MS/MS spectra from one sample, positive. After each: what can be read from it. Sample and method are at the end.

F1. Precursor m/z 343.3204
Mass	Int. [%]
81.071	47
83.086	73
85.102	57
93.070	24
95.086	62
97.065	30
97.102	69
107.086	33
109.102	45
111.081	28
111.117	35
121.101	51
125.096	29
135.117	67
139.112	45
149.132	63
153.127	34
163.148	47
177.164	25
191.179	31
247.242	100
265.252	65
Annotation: Likely formula C21H42O3 ([M+H]+, ion C21H43O3+). Estimated probability 0.99. Elutes at 9.3 min.
Fragment ions: 177.164 C13H21+; 163.148 C12H19+; 153.127 C10H17O+; 149.132 C11H17+; 139.112 C9H15O+; 135.117 C10H15+; 125.096 C8H13O+; 121.101 C9H13+; 111.117 C8H15+; 111.081 C7H11O+; 109.102 C8H13+; 107.086 C8H11+; 97.102 C7H13+; 97.065 C6H9O+; 95.086 C7H11+; 93.070 C7H9+; 85.102 C6H13+; 83.086 C6H11+; 81.071 C6H9+

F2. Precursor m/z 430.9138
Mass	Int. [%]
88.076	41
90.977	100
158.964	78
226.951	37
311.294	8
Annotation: Probably not a sample metabolite as such: salt cluster ion, C6H6O12Na7+. Estimated probability 0.84. Elutes at 9.3 min.

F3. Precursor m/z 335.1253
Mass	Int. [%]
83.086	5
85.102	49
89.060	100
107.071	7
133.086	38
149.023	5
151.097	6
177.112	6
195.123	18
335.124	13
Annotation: Tentatively c1cc(OCC2CO2)ccc1Cc1ccc(OCC2CO2)cc1 or a related isomer (C19H20O4, [M+Na]+). Likely class: Benzene and substituted derivatives. This ion alone may not settle the call. Estimated probability 0.53. Elutes at 9.3 min.
Fragment ions: 335.124 C19H20NaO4+ (precursor); 149.023 C8H5O3+; 107.071 C4H11O3+; 85.102 C6H13+; 83.086 C6H11+

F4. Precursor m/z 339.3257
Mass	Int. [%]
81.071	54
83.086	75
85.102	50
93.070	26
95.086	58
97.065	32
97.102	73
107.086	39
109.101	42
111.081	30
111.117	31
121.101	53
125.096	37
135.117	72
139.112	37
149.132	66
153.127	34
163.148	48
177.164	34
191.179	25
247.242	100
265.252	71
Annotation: Ion formula C22H43O2+; adduct and structure open. Likely class: Fatty Acyls. Estimated probability 1.00. Elutes at 9.3 min.
Fragment ions: 177.164 C13H21+; 163.148 C12H19+; 153.127 C10H17O+; 149.132 C11H17+; 139.112 C9H15O+; 135.117 C10H15+; 125.096 C8H13O+; 121.101 C9H13+; 111.117 C8H15+; 111.081 C7H11O+; 109.101 C8H13+; 107.086 C8H11+; 97.102 C7H13+; 97.065 C6H9O+; 95.086 C7H11+; 93.070 C7H9+; 85.102 C6H13+; 83.086 C6H11+; 81.071 C6H9+

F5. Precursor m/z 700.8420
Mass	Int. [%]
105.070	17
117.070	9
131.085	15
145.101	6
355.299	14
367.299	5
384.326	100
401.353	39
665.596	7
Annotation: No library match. No confident formula. Small ions: 117.070 C9H9+, 105.070 C8H9+. Elutes at 9.3 min.

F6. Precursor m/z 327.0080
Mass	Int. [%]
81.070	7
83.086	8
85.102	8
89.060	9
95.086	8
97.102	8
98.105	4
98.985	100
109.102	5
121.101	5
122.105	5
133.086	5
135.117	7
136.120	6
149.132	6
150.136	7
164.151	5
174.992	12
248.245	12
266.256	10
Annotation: Likely formula C9H18Cl3O4P ([M+H]+, ion C9H19Cl3O4P+). Likely class: Organic phosphoric acids and derivatives. Estimated probability 0.79. Elutes at 9.3 min.
Ranked candidates for C9H18Cl3O4P [M+H]+: 0.16 Tris(1-chloro-2-propyl)phosphate, CC(CCl)OP(=O)(OC(C)CCl)OC(C)CCl; 0.07 Tris(2-chloropropyl) phosphate, CC(Cl)COP(=O)(OCC(C)Cl)OCC(C)Cl; 0.77 something else
Fragment ions: 174.992 C3H9ClO4P+; 121.101 C9H13+; 109.102 C8H13+; 97.102 C7H13+; 95.086 C7H11+; 85.102 C6H13+; 83.086 C6H11+; 81.070 C6H9+

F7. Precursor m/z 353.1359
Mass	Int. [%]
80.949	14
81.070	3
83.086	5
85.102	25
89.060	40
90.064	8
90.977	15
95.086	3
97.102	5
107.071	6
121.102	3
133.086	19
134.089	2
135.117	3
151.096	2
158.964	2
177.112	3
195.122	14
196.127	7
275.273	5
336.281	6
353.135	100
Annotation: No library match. No confident formula. Small ions: 133.086 C6H13O3+, 121.102 C9H13+, 107.071 C4H11O3+, 97.102 C7H13+, 95.086 C7H11+, 89.060 C4H9O2+, 85.102 C6H13+, 83.086 C6H11+, 81.070 C6H9+. Elutes at 9.2 min.

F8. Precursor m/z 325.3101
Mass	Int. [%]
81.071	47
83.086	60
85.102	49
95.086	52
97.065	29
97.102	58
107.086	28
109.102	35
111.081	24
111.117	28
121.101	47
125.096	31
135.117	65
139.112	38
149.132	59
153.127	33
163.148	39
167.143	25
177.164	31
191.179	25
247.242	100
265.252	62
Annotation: Ion formula C21H41O2+; adduct and structure open. Likely class: Fatty Acyls. Estimated probability 1.00. Elutes at 9.3 min.
Fragment ions: 177.164 C13H21+; 167.143 C11H19O+; 163.148 C12H19+; 153.127 C10H17O+; 149.132 C11H17+; 139.112 C9H15O+; 135.117 C10H15+; 125.096 C8H13O+; 121.101 C9H13+; 111.117 C8H15+; 111.081 C7H11O+; 109.102 C8H13+; 107.086 C8H11+; 97.102 C7H13+; 97.065 C6H9O+; 95.086 C7H11+; 85.102 C6H13+; 83.086 C6H11+; 81.071 C6H9+

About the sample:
Organism: Homo sapiens
Acquired on: Exactive (Thermo Scientific)
Study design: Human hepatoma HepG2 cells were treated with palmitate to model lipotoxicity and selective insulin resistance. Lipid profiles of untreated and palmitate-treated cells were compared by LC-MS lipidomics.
Extract: chloroform/methanol
Material: hepatoma cells
Treatment: palmitate
Strain: HepG2
Data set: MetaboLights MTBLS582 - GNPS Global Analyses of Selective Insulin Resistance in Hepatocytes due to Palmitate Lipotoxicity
Tags: Homo sapiens
MassIVE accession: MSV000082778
